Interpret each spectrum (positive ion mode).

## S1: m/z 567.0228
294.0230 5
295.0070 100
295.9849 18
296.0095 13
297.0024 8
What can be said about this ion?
Formula candidates: C22H15O18+ (100% of fragment height). It comes off at 6.3 min.

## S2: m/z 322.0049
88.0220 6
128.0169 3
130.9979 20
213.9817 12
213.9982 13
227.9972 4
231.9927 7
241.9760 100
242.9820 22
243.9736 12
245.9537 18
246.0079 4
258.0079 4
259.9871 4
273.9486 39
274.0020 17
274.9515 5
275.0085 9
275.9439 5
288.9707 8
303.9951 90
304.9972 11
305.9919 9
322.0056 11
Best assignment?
Formula candidates: C10H12NO7S2+ (87% of fragment height). Top candidate: [M+H]+ of C10H11NO7S2. Under C10H12NO7S2+: assigned ions: 303.9951 C10H10NO6S2+, 274.0020 C9H8NO7S+, 245.9537 C7H4NO5S2+, 243.9736 C8H6NO4S2+, 227.9972 C8H6NO5S+, 88.0220 C3H6NS+. Neutral losses: H2O to 303.9951, CH4S to 274.0020. It comes off at 6.6 min.

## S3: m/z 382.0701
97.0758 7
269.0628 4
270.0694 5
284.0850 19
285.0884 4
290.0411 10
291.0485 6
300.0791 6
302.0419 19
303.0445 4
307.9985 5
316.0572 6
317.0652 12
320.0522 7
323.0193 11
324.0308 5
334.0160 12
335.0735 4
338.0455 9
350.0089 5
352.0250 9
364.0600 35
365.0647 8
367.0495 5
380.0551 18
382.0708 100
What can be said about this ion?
Formula candidates: C15H16N3O7S+ (96% of fragment height). Top candidate: [M+H]+ of C15H15N3O7S. Under C15H16N3O7S+: fragments: 364.0600 C15H14N3O6S+, 352.0250 C13H10N3O7S+, 338.0455 C13H12N3O6S+, 324.0308 C12H10N3O6S+, 323.0193 C14H11O7S+, 307.9985 C11H6N3O6S+, 291.0485 C14H11O7+, 290.0411 C12H8N3O6+, 284.0850 C11H14N3O6+, 97.0758 C5H9N2+. Neutral losses: H2O to 364.0600. It comes off at 6.7 min.

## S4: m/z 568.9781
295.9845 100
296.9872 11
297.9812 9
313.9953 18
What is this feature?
Reads as inorganic or metal-containing ion. It comes off at 6.8 min.

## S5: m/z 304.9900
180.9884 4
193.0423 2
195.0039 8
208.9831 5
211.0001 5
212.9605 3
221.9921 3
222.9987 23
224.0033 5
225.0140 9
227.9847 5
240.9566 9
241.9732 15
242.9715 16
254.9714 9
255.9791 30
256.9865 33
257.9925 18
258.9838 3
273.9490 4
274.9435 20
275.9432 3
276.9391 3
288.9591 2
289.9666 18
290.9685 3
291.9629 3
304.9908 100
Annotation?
Reads as inorganic or metal-containing ion. It comes off at 7.0 min.

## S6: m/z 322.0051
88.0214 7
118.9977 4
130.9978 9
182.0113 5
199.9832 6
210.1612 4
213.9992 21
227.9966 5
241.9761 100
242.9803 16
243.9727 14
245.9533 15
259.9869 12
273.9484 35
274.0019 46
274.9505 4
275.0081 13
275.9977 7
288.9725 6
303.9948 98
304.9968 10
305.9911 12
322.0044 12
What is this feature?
Formula candidates: C10H12NO7S2+ (84% of fragment height). Top candidate: [M+H]+ of C10H11NO7S2. Under C10H12NO7S2+: fragment formulas: 303.9948 C10H10NO6S2+, 275.9977 C9H10NO5S2+, 274.0019 C9H8NO7S+, 245.9533 C7H4NO5S2+, 243.9727 C8H6NO4S2+, 227.9966 C8H6NO5S+, 182.0113 C4H8NO5S+, 88.0214 C3H6NS+. Neutral losses: H2O to 303.9948, CH4S to 274.0019. It comes off at 7.0 min.

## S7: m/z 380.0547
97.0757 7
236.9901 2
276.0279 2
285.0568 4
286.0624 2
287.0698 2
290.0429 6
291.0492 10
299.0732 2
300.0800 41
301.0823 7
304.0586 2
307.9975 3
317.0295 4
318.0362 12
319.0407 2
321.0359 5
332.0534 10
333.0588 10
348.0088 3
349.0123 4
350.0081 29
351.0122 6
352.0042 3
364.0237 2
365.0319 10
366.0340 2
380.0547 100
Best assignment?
Probably not a sample metabolite as such: iron adduct ion, FeC16H20O7+. It comes off at 7.1 min.

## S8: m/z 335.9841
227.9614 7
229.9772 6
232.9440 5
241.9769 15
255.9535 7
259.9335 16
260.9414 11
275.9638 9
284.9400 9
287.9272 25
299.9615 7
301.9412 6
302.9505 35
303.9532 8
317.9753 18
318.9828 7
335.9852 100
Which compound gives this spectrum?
Reads as inorganic or metal-containing ion. It comes off at 7.1 min.

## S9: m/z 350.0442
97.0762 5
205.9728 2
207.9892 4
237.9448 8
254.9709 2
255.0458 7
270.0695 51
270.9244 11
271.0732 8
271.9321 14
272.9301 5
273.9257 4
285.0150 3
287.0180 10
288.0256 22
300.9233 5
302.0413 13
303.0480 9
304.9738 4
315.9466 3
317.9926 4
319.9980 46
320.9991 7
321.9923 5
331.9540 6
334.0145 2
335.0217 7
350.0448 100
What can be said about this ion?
Formula candidates: C14H12N3O6S+ (63% of fragment height). Neutral losses: CH4S to 302.0413. Fragments with one fitting formula: 97.0762 C5H9N2+. It comes off at 7.7 min.

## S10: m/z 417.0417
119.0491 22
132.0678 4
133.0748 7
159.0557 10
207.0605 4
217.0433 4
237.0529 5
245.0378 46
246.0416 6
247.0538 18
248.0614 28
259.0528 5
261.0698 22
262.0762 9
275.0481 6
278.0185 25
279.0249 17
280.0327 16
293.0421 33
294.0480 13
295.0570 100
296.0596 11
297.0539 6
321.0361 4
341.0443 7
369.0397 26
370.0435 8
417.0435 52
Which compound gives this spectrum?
Formula candidates: C15H17N2O8S2+ (100% of fragment height). Neutral losses: CH4S to 369.0397. It comes off at 7.8 min.

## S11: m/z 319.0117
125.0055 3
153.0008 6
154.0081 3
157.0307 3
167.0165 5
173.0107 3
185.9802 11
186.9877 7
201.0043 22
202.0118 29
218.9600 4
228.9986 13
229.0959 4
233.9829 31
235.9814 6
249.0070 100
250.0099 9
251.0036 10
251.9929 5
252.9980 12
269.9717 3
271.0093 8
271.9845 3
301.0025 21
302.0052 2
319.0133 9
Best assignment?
Probably not a sample metabolite as such: iron adduct ion, FeC13H13NO5+. It comes off at 7.9 min.

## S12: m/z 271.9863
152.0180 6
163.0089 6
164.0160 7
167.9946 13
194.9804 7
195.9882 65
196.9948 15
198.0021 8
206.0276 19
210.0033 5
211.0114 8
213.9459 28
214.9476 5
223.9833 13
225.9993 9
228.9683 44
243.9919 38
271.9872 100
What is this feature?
Formula candidates: C9H6NO7S+ (78% of fragment height). Neutral losses: CO to 243.9919, CH4S to 223.9833. It comes off at 7.9 min.

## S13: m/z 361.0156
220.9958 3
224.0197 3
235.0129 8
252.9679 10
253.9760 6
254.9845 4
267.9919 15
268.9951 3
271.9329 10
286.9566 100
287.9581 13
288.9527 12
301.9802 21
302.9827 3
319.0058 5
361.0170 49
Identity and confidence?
Reads as inorganic or metal-containing ion. It comes off at 8.0 min.

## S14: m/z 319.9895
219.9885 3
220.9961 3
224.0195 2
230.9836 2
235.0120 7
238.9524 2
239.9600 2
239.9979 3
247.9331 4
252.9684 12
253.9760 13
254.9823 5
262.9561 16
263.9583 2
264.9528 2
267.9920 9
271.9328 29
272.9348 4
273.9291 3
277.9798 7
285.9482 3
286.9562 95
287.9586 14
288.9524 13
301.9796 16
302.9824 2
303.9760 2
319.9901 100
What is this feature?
Reads as inorganic or metal-containing ion. It comes off at 8.4 min.

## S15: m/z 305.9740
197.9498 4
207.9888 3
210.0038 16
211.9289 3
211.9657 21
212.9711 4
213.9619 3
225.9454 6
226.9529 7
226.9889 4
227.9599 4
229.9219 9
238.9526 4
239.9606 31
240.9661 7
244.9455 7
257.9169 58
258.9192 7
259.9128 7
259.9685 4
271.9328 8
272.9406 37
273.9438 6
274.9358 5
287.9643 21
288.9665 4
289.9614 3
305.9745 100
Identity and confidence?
Reads as inorganic or metal-containing ion. It comes off at 8.4 min.

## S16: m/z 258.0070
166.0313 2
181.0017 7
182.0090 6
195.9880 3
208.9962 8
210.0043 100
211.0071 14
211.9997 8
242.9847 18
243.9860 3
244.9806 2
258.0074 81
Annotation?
Best ion formula, uncertain: C10H12NOS3+. It comes off at 8.5 min.
Peak formulas, by exact mass: m/z 182.0090 C8H8NS2+; m/z 210.0043 C9H8NOS2+; m/z 258.0074 precursor
Possible structures for C10H11NOS3 [M+H]+ (probability): CSc1cc(O)c(SC)c2sc(C)nc12 (in silico): 0.13; something else: 0.87

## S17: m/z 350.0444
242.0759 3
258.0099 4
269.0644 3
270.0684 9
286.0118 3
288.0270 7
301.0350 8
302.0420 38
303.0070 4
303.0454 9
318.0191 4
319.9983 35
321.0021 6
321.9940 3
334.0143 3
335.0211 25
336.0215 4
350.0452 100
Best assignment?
Probably not a sample metabolite as such: iron adduct ion, FeC15H18O6+. It comes off at 8.7 min.

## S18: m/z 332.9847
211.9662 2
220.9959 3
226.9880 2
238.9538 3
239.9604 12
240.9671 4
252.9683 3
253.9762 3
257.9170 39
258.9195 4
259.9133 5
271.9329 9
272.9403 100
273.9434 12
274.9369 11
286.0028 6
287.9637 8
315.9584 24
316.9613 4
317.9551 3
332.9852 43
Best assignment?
Reads as inorganic or metal-containing ion. It comes off at 8.8 min.

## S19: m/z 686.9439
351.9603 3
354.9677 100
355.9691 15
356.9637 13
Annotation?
Reads as inorganic or metal-containing ion. It comes off at 8.8 min.

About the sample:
Species: Burkholderia
Acquired on: impact
Medium: LB
Title: Burkholderia trimethoprim LB
